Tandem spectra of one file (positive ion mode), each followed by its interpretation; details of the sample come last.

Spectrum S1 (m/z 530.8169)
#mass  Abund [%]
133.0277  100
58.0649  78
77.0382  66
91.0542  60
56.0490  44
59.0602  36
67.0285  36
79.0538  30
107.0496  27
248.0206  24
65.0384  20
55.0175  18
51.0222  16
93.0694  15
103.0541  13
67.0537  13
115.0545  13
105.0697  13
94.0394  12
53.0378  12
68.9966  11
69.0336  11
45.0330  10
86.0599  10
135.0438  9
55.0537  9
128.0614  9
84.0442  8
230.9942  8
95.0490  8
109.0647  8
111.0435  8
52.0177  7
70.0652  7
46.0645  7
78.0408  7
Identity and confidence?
By mass alone: 115.0545 C9H7+, 109.0647 C7H9O+, 107.0496 C7H7O+, 105.0697 C8H9+, 103.0541 C8H7+, 95.0490 C6H7O+, 91.0542 C7H7+, 86.0599 C4H8NO+, 84.0442 C4H6NO+, 77.0382 C6H5+, 70.0652 C4H8N+, 69.0336 C4H5O+, 65.0384 C5H5+, 59.0602 C2H7N2+, 58.0649 C3H8N+, 55.0175 C3H3O+. Retention time: 0.8 min.

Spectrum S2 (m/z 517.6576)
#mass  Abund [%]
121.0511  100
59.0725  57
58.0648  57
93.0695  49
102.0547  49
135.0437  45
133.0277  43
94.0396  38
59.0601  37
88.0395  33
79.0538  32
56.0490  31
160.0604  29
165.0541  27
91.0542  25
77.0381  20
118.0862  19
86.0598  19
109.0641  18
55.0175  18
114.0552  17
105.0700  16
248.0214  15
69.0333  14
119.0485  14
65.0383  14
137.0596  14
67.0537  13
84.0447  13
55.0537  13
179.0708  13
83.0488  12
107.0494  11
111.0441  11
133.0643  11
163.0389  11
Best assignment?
By mass alone: 160.0604 C6H10NO4+, 118.0862 C5H12NO2+, 114.0552 C5H8NO2+, 111.0441 C6H7O2+, 107.0494 C7H7O+, 105.0700 C8H9+, 102.0547 C4H8NO2+, 94.0396 C4H4N3+, 93.0695 C7H9+, 91.0542 C7H7+, 88.0395 C3H6NO2+, 86.0598 C4H8NO+, 84.0447 C4H6NO+, 83.0488 C5H7O+, 79.0538 C6H7+, 69.0333 C4H5O+, 65.0383 C5H5+, 59.0601 C2H7N2+, 58.0648 C3H8N+, 55.0175 C3H3O+. Retention time: 0.8 min.

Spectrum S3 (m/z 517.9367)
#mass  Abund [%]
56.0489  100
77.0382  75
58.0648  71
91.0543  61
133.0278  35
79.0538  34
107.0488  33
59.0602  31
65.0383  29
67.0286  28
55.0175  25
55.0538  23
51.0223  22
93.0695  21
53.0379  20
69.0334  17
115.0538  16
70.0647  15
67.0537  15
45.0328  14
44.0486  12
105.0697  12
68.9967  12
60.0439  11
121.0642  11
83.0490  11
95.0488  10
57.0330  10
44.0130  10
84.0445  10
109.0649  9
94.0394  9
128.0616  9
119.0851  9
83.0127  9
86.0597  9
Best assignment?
By mass alone: 109.0649 C7H9O+, 107.0488 C7H7O+, 105.0697 C8H9+, 95.0488 C6H7O+, 93.0695 C7H9+, 91.0543 C7H7+, 86.0597 C4H8NO+, 84.0445 C4H6NO+, 83.0490 C5H7O+, 83.0127 C4H3O2+, 79.0538 C6H7+, 77.0382 C6H5+, 69.0334 C4H5O+, 65.0383 C5H5+, 59.0602 C2H7N2+, 58.0648 C3H8N+, 55.0175 C3H3O+. Retention time: 0.8 min.

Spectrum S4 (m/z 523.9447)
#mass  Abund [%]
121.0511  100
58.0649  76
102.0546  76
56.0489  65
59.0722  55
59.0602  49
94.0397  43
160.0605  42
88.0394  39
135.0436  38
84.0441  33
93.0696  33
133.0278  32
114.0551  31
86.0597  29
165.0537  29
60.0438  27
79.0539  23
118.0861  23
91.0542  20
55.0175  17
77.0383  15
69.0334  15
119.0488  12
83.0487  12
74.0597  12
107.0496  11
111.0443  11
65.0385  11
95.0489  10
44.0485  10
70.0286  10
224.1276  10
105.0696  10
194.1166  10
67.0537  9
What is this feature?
By mass alone: 160.0605 C6H10NO4+, 119.0488 C8H7O+, 118.0861 C5H12NO2+, 114.0551 C5H8NO2+, 111.0443 C6H7O2+, 107.0496 C7H7O+, 105.0696 C8H9+, 102.0546 C4H8NO2+, 95.0489 C6H7O+, 94.0397 C4H4N3+, 93.0696 C7H9+, 91.0542 C7H7+, 88.0394 C3H6NO2+, 86.0597 C4H8NO+, 84.0441 C4H6NO+, 79.0539 C6H7+, 77.0383 C6H5+, 74.0597 C3H8NO+, 70.0286 C3H4NO+, 69.0334 C4H5O+, 65.0385 C5H5+, 59.0602 C2H7N2+, 58.0649 C3H8N+, 55.0175 C3H3O+. Retention time: 0.8 min.

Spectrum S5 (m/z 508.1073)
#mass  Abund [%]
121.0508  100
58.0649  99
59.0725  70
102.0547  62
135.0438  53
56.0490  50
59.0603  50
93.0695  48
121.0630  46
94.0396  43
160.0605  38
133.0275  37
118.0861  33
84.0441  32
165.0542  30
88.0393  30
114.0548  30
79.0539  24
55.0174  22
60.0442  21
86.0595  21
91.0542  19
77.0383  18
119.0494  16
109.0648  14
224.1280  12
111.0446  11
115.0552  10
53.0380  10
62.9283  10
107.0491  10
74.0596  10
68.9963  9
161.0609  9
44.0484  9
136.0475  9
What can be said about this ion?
By mass alone: 160.0605 C6H10NO4+, 118.0861 C5H12NO2+, 114.0548 C5H8NO2+, 111.0446 C6H7O2+, 109.0648 C7H9O+, 107.0491 C7H7O+, 102.0547 C4H8NO2+, 93.0695 C7H9+, 91.0542 C7H7+, 88.0393 C3H6NO2+, 84.0441 C4H6NO+, 79.0539 C6H7+, 77.0383 C6H5+, 60.0442 C2H6NO+, 59.0603 C2H7N2+, 58.0649 C3H8N+, 55.0174 C3H3O+. Retention time: 0.9 min.

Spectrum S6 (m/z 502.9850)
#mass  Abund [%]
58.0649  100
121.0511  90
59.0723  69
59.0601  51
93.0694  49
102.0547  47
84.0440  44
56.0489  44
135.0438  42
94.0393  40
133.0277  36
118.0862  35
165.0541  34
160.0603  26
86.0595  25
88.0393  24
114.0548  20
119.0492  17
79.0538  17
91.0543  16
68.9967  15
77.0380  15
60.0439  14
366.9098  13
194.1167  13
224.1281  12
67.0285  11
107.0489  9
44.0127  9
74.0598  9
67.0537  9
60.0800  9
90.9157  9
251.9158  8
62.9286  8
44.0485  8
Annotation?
By mass alone: 160.0603 C6H10NO4+, 118.0862 C5H12NO2+, 114.0548 C5H8NO2+, 107.0489 C7H7O+, 102.0547 C4H8NO2+, 91.0543 C7H7+, 88.0393 C3H6NO2+, 84.0440 C4H6NO+, 79.0538 C6H7+, 74.0598 C3H8NO+, 59.0601 C2H7N2+, 58.0649 C3H8N+. Retention time: 0.9 min.

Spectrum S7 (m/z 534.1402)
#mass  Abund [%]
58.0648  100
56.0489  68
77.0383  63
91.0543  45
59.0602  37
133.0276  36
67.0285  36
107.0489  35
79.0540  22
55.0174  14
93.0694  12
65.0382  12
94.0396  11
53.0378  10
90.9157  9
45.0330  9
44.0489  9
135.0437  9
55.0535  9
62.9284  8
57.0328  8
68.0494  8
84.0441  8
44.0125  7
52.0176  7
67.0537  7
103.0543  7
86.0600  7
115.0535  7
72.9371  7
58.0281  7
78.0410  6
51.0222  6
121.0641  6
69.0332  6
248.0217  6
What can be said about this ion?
By mass alone: 107.0489 C7H7O+, 103.0543 C8H7+, 94.0396 C4H4N3+, 91.0543 C7H7+, 86.0600 C4H8NO+, 84.0441 C4H6NO+, 79.0540 C6H7+, 77.0383 C6H5+, 69.0332 C4H5O+, 68.0494 C4H6N+, 65.0382 C5H5+, 59.0602 C2H7N2+, 58.0648 C3H8N+. Retention time: 0.9 min.

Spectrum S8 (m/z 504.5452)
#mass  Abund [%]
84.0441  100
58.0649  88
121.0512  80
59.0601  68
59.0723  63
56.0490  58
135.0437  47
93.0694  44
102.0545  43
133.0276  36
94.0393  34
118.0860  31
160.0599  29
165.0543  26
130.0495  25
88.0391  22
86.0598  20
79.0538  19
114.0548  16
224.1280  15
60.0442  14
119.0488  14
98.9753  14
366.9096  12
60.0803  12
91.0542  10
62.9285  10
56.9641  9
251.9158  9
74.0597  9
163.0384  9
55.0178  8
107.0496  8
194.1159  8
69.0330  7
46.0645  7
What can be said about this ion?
By mass alone: 119.0488 C8H7O+, 118.0860 C5H12NO2+, 114.0548 C5H8NO2+, 107.0496 C7H7O+, 91.0542 C7H7+, 88.0391 C3H6NO2+, 86.0598 C4H8NO+, 84.0441 C4H6NO+, 74.0597 C3H8NO+, 60.0442 C2H6NO+, 59.0601 C2H7N2+, 58.0649 C3H8N+, 55.0178 C3H3O+. Retention time: 0.9 min.

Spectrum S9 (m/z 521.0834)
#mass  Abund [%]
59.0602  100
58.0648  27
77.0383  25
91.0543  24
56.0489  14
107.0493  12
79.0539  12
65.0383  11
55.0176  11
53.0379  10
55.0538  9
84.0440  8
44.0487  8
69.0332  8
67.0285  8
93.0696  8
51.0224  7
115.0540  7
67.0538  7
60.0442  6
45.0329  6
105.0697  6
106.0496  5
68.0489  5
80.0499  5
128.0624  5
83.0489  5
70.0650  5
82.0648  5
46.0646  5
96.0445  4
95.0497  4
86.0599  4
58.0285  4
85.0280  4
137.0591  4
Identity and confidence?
By mass alone: 115.0540 C9H7+, 107.0493 C7H7O+, 106.0496 C3H8NO3+, 105.0697 C8H9+, 93.0696 C7H9+, 91.0543 C7H7+, 84.0440 C4H6NO+, 80.0499 C5H6N+, 79.0539 C6H7+, 77.0383 C6H5+, 69.0332 C4H5O+, 65.0383 C5H5+, 60.0442 C2H6NO+, 59.0602 C2H7N2+, 58.0648 C3H8N+, 55.0538 C4H7+, 55.0176 C3H3O+. Retention time: 0.9 min.

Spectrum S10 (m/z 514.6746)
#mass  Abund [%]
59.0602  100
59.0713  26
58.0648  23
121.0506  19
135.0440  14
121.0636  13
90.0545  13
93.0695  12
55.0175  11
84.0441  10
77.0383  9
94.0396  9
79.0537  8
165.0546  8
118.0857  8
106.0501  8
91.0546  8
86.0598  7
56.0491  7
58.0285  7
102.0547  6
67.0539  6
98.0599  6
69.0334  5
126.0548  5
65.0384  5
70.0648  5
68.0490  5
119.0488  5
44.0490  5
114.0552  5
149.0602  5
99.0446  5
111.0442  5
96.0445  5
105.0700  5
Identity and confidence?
By mass alone: 126.0548 C6H8NO2+, 119.0488 C8H7O+, 106.0501 C3H8NO3+, 102.0547 C4H8NO2+, 98.0599 C5H8NO+, 93.0695 C7H9+, 91.0546 C7H7+, 86.0598 C4H8NO+, 84.0441 C4H6NO+, 77.0383 C6H5+, 70.0648 C4H8N+, 69.0334 C4H5O+, 67.0539 C5H7+, 65.0384 C5H5+, 59.0602 C2H7N2+, 58.0648 C3H8N+, 58.0285 C2H4NO+, 56.0491 C3H6N+, 55.0175 C3H3O+. Retention time: 1.0 min.

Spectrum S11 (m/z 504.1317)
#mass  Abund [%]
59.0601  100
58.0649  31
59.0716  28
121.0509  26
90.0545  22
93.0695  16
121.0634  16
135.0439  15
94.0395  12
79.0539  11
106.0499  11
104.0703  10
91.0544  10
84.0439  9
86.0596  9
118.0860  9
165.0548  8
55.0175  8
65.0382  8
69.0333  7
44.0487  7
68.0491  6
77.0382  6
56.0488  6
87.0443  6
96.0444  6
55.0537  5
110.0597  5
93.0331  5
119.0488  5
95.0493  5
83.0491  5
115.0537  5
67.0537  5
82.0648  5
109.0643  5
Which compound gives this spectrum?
By mass alone: 119.0488 C8H7O+, 118.0860 C5H12NO2+, 110.0597 C6H8NO+, 106.0499 C3H8NO3+, 104.0703 C4H10NO2+, 96.0444 C5H6NO+, 95.0493 C6H7O+, 93.0695 C7H9+, 93.0331 C6H5O+, 91.0544 C7H7+, 87.0443 C4H7O2+, 83.0491 C5H7O+, 79.0539 C6H7+, 77.0382 C6H5+, 69.0333 C4H5O+, 68.0491 C4H6N+, 65.0382 C5H5+, 59.0601 C2H7N2+, 58.0649 C3H8N+, 55.0175 C3H3O+. Retention time: 1.0 min.

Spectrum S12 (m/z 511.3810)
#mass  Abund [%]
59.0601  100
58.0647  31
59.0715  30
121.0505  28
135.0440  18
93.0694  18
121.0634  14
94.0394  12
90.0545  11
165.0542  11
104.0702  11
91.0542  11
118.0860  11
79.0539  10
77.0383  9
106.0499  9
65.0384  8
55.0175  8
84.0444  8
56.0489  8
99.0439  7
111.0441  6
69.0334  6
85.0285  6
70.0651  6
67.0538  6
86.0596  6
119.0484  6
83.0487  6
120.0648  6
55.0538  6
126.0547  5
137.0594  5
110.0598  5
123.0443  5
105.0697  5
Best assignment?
By mass alone: 126.0547 C6H8NO2+, 118.0860 C5H12NO2+, 111.0441 C6H7O2+, 106.0499 C3H8NO3+, 99.0439 C5H7O2+, 91.0542 C7H7+, 86.0596 C4H8NO+, 85.0285 C4H5O2+, 84.0444 C4H6NO+, 79.0539 C6H7+, 77.0383 C6H5+, 70.0651 C4H8N+, 69.0334 C4H5O+, 65.0384 C5H5+, 59.0601 C2H7N2+, 58.0647 C3H8N+, 55.0538 C4H7+, 55.0175 C3H3O+. Retention time: 1.0 min.

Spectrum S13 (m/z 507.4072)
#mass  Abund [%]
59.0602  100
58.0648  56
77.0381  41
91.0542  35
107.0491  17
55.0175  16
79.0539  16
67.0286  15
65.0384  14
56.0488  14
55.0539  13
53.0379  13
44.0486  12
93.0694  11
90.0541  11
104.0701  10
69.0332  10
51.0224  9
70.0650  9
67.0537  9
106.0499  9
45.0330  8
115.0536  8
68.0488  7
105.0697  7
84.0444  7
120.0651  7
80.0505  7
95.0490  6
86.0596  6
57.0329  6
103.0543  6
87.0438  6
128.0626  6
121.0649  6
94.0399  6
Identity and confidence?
By mass alone: 120.0651 C4H10NO3+, 107.0491 C7H7O+, 106.0499 C3H8NO3+, 105.0697 C8H9+, 103.0543 C8H7+, 95.0490 C6H7O+, 94.0399 C4H4N3+, 91.0542 C7H7+, 87.0438 C4H7O2+, 84.0444 C4H6NO+, 79.0539 C6H7+, 70.0650 C4H8N+, 69.0332 C4H5O+, 65.0384 C5H5+, 59.0602 C2H7N2+, 58.0648 C3H8N+, 55.0539 C4H7+, 55.0175 C3H3O+. Retention time: 1.0 min.

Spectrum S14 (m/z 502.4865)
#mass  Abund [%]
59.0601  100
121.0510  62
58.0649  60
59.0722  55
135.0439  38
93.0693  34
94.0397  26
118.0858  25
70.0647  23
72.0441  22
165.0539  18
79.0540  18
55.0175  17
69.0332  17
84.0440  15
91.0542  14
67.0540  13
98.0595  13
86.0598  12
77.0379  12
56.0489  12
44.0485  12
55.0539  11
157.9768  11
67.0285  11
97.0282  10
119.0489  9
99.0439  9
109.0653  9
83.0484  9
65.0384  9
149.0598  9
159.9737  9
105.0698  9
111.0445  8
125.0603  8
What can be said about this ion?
By mass alone: 119.0489 C8H7O+, 111.0445 C6H7O2+, 109.0653 C7H9O+, 105.0698 C8H9+, 99.0439 C5H7O2+, 97.0282 C5H5O2+, 94.0397 C4H4N3+, 91.0542 C7H7+, 86.0598 C4H8NO+, 84.0440 C4H6NO+, 79.0540 C6H7+, 72.0441 C3H6NO+, 70.0647 C4H8N+, 69.0332 C4H5O+, 67.0540 C5H7+, 65.0384 C5H5+, 59.0601 C2H7N2+, 58.0649 C3H8N+, 55.0539 C4H7+, 55.0175 C3H3O+. Retention time: 1.0 min.

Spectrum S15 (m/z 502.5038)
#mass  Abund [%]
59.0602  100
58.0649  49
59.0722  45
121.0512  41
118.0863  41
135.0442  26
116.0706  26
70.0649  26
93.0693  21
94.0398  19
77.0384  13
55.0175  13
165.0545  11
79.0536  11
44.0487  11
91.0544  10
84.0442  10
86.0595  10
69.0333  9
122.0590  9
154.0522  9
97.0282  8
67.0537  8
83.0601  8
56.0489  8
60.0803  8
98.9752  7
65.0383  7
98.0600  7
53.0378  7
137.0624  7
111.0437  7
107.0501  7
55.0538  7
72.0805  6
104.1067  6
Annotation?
By mass alone: 118.0863 C5H12NO2+, 116.0706 C5H10NO2+, 111.0437 C6H7O2+, 104.1067 C5H14NO+, 98.0600 C5H8NO+, 97.0282 C5H5O2+, 94.0398 C4H4N3+, 91.0544 C7H7+, 84.0442 C4H6NO+, 83.0601 C4H7N2+, 77.0384 C6H5+, 72.0805 C4H10N+, 70.0649 C4H8N+, 69.0333 C4H5O+, 65.0383 C5H5+, 59.0602 C2H7N2+, 58.0649 C3H8N+, 55.0175 C3H3O+. Retention time: 1.1 min.

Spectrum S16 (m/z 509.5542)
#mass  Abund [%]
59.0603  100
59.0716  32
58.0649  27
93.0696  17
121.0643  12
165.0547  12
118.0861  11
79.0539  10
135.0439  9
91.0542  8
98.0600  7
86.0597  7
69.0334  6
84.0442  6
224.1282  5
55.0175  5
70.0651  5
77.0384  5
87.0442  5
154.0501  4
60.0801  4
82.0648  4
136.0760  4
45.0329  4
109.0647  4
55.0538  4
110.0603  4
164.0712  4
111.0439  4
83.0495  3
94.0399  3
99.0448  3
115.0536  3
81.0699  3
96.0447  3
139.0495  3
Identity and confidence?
By mass alone: 118.0861 C5H12NO2+, 98.0600 C5H8NO+, 93.0696 C7H9+, 91.0542 C7H7+, 87.0442 C4H7O2+, 86.0597 C4H8NO+, 84.0442 C4H6NO+, 79.0539 C6H7+, 77.0384 C6H5+, 70.0651 C4H8N+, 69.0334 C4H5O+, 59.0603 C2H7N2+, 58.0649 C3H8N+, 55.0175 C3H3O+. Retention time: 1.1 min.

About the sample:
Source given for the study: Water
Preparation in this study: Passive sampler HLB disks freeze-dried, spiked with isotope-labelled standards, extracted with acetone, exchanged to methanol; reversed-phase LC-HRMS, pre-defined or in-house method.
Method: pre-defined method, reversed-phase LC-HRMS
Material: drinking water passive sampler extract
